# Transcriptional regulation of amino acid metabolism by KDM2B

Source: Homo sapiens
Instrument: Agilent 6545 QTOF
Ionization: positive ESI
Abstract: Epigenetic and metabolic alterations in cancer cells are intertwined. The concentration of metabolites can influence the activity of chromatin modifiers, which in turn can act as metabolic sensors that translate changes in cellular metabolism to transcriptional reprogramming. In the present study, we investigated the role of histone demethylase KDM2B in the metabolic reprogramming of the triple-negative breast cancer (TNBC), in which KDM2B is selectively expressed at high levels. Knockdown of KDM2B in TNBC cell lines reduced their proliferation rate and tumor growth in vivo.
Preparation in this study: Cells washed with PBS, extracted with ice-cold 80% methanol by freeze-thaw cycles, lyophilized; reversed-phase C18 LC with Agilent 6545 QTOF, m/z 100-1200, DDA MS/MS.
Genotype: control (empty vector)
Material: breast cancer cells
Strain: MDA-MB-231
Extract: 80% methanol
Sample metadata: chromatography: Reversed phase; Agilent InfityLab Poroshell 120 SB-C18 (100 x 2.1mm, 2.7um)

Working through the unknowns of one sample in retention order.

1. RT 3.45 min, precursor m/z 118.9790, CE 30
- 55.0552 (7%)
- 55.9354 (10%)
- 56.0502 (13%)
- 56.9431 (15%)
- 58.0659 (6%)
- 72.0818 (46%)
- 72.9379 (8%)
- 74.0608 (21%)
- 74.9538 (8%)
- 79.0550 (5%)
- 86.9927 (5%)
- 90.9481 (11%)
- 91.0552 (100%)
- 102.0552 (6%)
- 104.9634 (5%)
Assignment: Reads as inorganic or metal-containing ion. This scan alone may not settle the call. Confidence 0.78.

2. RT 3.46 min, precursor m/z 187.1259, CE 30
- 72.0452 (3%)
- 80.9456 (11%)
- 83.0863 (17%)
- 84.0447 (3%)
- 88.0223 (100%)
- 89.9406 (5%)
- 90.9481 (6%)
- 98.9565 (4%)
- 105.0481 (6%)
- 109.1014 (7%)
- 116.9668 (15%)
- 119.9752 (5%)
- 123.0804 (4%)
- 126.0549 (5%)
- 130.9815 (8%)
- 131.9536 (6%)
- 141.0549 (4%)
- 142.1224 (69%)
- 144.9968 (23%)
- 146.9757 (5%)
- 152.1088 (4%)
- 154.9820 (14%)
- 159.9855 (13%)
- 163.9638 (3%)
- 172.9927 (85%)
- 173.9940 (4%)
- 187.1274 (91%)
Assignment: Small ions: 109.1014 C8H13+, 83.0863 C6H11+. Formula: undetermined. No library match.

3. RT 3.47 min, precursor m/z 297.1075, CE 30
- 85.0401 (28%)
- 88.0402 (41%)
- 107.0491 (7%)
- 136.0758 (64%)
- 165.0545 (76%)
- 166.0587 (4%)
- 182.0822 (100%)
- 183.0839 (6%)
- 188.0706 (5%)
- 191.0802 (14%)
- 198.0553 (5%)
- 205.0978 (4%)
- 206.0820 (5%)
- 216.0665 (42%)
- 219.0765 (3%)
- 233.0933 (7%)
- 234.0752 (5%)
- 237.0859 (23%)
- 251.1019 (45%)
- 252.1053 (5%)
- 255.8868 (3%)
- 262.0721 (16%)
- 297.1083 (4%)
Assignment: Likely Aspartyltyrosine, NC(CC(=O)O)C(=O)NC(Cc1ccc(O)cc1)C(=O)O or a close isomer (C13H16N2O6, [M+H]+). Confidence 0.71.
Peak formulas, by exact mass: 297.1083: C13H17N2O6+ (precursor) | 262.0721: C13H12NO5+ (H2O + NH3 lost) | 233.0933: C12H13N2O3+ (CH2O2 + H2O lost) | 216.0665: C12H10NO3+ (CH7NO3 lost) | 206.0820: C11H12NO3+ (C2H5NO3 lost) | 198.0553: C12H8NO2+ (CH9NO4 lost) | 188.0706: C11H10NO2+ | 182.0822: C9H12NO3+ | 165.0545: C9H9O3+ | 136.0758: C8H10NO+ | 107.0491: C7H7O+ | 88.0402: C3H6NO2+ | 85.0401: C3H5N2O+
Structure candidates for C13H16N2O6 [M+H]+, most likely first: Aspartyltyrosine, NC(CC(=O)O)C(=O)NC(Cc1ccc(O)cc1)C(=O)O: 71% | NC(CC(=O)NC(Cc1ccc(O)cc1)C(=O)O)C(=O)O: 4% | other: 25%
